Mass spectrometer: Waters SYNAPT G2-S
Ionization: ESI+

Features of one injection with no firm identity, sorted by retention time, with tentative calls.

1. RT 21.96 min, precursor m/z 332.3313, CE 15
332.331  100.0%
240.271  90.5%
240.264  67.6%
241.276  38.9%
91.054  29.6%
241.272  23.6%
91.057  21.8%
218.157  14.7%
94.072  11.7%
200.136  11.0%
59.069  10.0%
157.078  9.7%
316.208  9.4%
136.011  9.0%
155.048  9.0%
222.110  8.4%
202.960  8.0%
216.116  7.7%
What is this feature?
Best ion formula, uncertain: C23H42N+.

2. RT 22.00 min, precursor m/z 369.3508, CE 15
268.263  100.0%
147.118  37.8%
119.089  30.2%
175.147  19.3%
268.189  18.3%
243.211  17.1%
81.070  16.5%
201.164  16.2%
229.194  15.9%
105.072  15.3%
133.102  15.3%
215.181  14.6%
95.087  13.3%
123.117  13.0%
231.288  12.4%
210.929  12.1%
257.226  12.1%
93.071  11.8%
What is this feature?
Best ion formula, uncertain: C27H45+. This spectrum alone may not be enough to confirm it. Some main peaks are unassigned, so the spectrum may be mixed.

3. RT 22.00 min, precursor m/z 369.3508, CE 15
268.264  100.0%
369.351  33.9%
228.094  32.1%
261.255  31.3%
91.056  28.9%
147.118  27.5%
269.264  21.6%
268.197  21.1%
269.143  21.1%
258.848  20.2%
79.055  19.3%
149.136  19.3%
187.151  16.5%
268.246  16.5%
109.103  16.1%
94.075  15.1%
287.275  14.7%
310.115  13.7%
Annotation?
Best ion formula, uncertain: C27H45+. This spectrum alone may not be enough to confirm it. Some main peaks are unassigned, so the spectrum may be mixed.

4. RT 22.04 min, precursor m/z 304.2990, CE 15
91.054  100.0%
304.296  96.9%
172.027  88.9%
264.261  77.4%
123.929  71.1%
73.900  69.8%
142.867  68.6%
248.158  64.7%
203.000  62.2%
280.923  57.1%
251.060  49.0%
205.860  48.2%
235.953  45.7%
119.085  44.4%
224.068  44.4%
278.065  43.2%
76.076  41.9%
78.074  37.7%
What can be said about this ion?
By mass alone: 76.076 C3H10NO+. Formula: undetermined. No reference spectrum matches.

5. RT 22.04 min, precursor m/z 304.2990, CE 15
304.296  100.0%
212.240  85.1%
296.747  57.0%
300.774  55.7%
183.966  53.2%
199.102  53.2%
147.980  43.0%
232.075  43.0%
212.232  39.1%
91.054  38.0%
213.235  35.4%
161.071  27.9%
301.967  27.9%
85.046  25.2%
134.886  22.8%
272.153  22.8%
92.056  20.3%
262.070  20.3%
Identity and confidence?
Best ion formula, uncertain: C21H38N+. This spectrum alone may not be enough to confirm it. Some main peaks are unassigned, so the spectrum may be mixed.

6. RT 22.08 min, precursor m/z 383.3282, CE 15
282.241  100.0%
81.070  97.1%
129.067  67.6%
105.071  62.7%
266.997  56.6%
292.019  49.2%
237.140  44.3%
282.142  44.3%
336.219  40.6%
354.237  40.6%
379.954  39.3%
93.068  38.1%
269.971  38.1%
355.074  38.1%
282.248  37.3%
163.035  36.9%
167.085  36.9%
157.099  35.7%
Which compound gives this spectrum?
By mass alone: 81.070 C6H9+. Candidate ion formulas, none certain: C22H43N2O3+ (score 0.14, explains 44%). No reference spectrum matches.

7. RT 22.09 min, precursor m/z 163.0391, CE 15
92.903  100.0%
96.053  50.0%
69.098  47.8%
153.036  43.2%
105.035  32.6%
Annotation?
Ion formula C9H7O3+; adduct and structure open. A better scan would help confirm this. Some main peaks are unassigned, so the spectrum may be mixed.

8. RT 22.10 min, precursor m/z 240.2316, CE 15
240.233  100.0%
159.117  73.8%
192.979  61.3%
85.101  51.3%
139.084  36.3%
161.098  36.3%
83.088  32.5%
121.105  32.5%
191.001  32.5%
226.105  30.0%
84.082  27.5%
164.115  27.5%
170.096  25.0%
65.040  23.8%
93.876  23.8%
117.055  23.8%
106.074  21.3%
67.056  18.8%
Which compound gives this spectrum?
By mass alone: 85.101 C6H13+, 84.082 C5H10N+, 67.056 C5H7+. Formula: undetermined. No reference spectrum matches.

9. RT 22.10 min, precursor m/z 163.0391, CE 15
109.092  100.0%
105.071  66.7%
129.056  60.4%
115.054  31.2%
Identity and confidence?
Ion formula C9H7O3+; adduct and structure open. A better scan would help confirm this. Some main peaks are unassigned, so the spectrum may be mixed.

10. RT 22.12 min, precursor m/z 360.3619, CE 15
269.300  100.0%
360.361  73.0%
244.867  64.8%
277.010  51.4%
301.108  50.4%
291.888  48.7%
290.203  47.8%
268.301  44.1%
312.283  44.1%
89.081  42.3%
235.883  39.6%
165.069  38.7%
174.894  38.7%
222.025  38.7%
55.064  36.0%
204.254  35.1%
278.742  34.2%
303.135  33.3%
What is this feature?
Best ion formula, uncertain: C25H46N+. A better scan would help confirm this. Some main peaks are unassigned, so the spectrum may be mixed.

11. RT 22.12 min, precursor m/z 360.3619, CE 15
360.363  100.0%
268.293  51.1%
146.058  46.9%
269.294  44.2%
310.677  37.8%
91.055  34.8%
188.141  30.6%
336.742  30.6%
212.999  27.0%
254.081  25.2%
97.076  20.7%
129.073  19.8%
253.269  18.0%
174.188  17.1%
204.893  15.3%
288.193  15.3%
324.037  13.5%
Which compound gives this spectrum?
Best ion formula, uncertain: C25H46N+. Some main peaks are unassigned, so the spectrum may be mixed.

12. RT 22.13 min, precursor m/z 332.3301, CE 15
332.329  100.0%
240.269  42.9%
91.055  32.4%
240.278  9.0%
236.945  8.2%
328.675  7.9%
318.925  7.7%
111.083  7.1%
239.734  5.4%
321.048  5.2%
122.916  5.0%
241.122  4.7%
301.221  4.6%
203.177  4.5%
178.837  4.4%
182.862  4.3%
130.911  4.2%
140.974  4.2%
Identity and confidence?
Tentatively Benzyl-dimethyl-tetradecylammonium, CCCCCCCCCCCCCC[N+](C)(C)Cc1ccccc1 or a related isomer (C23H42N, [M]+).
Peaks:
91.055 C7H7+
203.177 C15H23+ (C8H19N lost)
240.269 C16H34N+ (C7H8 lost)
332.329 precursor
Ranked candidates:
Benzyl-dimethyl-tetradecylammonium, CCCCCCCCCCCCCC[N+](C)(C)Cc1ccccc1 as [M]+ (0.57)
Piptamine(antibiotic), CCCCCCCCCCCCCCCN(C)Cc1ccccc1 as [M+H]+ (0.11)
N-benzylhexadecan-1-amine, CCCCCCCCCCCCCCCCNCc1ccccc1 as [M+H]+ (0.07)
other (0.25)

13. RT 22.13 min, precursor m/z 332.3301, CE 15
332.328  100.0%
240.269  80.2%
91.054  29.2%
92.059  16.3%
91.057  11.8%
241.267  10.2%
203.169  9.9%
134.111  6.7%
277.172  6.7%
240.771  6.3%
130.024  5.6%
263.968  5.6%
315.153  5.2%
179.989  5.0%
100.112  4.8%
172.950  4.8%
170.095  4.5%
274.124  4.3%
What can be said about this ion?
Tentatively Benzyl-dimethyl-tetradecylammonium, CCCCCCCCCCCCCC[N+](C)(C)Cc1ccccc1 or a related isomer (C23H42N, [M]+). Class: Benzene and substituted derivatives. A better scan would help confirm this.
Peaks:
91.054 C7H7+
100.112 C6H14N+
240.269 C16H34N+ (C7H8 lost)
332.328 precursor
Ranked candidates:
Benzyl-dimethyl-tetradecylammonium, CCCCCCCCCCCCCC[N+](C)(C)Cc1ccccc1 as [M]+ (0.53)
Piptamine(antibiotic), CCCCCCCCCCCCCCCN(C)Cc1ccccc1 as [M+H]+ (0.09)
N-benzylhexadecan-1-amine, CCCCCCCCCCCCCCCCNCc1ccccc1 as [M+H]+ (0.05)
other (0.33)

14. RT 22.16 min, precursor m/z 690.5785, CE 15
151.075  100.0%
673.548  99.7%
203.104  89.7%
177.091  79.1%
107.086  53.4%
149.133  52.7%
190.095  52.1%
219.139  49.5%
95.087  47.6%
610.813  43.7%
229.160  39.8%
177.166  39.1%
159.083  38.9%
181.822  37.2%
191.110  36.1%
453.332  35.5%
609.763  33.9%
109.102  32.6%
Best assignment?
Mass differences fit NH3 to 673.548. By mass alone: 149.133 C11H17+, 109.102 C8H13+, 107.086 C8H11+. Formula: undetermined. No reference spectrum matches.

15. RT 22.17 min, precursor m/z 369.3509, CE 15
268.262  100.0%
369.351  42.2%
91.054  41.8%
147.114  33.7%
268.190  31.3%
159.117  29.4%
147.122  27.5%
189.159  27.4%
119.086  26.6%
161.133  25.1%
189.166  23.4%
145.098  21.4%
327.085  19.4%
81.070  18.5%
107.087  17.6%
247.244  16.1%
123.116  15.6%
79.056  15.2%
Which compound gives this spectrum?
Best ion formula, uncertain: C27H45+. This spectrum alone may not be enough to confirm it. Some main peaks are unassigned, so the spectrum may be mixed.

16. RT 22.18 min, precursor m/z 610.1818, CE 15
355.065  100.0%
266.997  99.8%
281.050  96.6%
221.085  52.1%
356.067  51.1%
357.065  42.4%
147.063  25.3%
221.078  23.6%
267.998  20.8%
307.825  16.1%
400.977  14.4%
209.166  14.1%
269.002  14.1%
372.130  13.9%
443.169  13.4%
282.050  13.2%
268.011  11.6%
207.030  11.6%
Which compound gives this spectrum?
Formula: undetermined. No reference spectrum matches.

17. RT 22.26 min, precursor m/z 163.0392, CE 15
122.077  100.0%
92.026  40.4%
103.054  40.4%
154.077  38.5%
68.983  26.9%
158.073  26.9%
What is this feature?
Ion formula C9H7O3+; adduct and structure open. A better scan would help confirm this. Some main peaks are unassigned, so the spectrum may be mixed.

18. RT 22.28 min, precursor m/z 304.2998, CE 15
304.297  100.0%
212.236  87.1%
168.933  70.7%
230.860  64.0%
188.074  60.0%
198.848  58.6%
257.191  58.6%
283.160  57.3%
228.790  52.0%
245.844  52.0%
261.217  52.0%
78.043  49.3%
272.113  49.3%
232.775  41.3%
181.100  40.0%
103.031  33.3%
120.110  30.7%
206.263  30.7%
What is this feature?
Best ion formula, uncertain: C21H38N+. This spectrum alone may not be enough to confirm it. Some main peaks are unassigned, so the spectrum may be mixed.

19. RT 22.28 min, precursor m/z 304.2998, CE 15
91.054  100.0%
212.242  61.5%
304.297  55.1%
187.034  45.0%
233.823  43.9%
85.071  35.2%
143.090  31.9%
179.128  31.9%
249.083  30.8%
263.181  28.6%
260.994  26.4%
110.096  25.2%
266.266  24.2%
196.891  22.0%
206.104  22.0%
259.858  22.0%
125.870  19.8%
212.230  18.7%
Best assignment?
Tentatively Benzododecinium, CCCCCCCCCCCC[N+](C)(C)Cc1ccccc1 or a related isomer (C21H38N, [M]+). Some main peaks are unassigned, so the spectrum may be mixed.

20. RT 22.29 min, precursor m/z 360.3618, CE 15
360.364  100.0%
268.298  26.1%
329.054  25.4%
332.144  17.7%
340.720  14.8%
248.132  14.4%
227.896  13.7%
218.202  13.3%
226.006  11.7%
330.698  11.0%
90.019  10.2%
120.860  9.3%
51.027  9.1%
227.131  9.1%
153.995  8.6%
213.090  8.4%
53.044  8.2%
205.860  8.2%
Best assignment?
Tentatively Cetalkonium, CCCCCCCCCCCCCCCC[N+](C)(C)Cc1ccccc1 or a related isomer (C25H46N, [M]+).

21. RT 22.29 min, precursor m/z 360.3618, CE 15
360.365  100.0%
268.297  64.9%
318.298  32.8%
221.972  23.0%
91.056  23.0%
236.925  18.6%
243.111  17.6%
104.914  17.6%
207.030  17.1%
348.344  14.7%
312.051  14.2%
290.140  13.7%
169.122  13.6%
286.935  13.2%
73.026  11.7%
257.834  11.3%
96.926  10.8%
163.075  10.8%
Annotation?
Tentatively Cetalkonium, CCCCCCCCCCCCCCCC[N+](C)(C)Cc1ccccc1 or a related isomer (C25H46N, [M]+). Some main peaks are unassigned, so the spectrum may be mixed.

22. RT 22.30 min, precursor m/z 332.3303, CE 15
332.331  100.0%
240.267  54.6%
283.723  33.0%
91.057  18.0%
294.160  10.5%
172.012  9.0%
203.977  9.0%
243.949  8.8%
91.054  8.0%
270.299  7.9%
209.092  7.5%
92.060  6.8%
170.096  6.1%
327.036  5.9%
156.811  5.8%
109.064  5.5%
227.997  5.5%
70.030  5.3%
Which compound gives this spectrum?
Tentatively Benzyl-dimethyl-tetradecylammonium, CCCCCCCCCCCCCC[N+](C)(C)Cc1ccccc1 or a related isomer (C23H42N, [M]+).

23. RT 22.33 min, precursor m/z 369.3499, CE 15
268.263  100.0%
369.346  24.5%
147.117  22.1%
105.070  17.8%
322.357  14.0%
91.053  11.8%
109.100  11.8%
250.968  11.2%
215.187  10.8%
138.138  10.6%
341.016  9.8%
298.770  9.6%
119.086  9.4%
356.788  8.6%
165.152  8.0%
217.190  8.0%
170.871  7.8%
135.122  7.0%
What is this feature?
Best ion formula, uncertain: C27H45+. This spectrum alone may not be enough to confirm it. Some main peaks are unassigned, so the spectrum may be mixed.

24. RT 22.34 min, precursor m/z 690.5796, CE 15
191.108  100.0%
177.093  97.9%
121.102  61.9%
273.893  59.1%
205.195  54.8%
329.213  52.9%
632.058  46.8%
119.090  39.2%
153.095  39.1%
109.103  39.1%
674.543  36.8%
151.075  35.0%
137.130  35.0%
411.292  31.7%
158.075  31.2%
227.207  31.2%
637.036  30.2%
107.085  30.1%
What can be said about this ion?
By mass alone: 121.102 C9H13+. Formula: undetermined. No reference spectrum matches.

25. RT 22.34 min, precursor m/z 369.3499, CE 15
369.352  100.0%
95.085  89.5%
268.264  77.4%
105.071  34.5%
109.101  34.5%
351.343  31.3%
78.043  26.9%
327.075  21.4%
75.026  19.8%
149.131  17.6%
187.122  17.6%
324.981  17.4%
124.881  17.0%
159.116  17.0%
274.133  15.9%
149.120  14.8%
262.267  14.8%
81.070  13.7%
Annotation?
Best ion formula, uncertain: C27H45+. This spectrum alone may not be enough to confirm it.
